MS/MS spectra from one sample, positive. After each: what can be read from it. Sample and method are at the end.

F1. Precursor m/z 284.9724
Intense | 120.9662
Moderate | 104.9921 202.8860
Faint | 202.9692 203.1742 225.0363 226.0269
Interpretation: Reads as inorganic or metal-containing ion. Estimated probability 0.80. It comes off at 160 s.

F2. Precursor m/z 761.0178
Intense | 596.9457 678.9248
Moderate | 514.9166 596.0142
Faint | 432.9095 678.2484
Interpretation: Probably not a sample metabolite as such: salt cluster ion, C18H27O18Na10+. This scan alone may not settle the call. Estimated probability 0.84. It comes off at 162 s.

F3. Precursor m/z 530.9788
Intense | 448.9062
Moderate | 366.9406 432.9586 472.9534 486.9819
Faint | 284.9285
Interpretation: Reads as inorganic or metal-containing ion. This scan alone may not settle the call. Estimated probability 0.75. It comes off at 161 s.

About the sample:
Organism: Homo sapiens
MS platform: LTQ Velos ETD
Material: blood plasma
Clinical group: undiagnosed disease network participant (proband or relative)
Method: LC-MS/MS lipidomics positive mode
Data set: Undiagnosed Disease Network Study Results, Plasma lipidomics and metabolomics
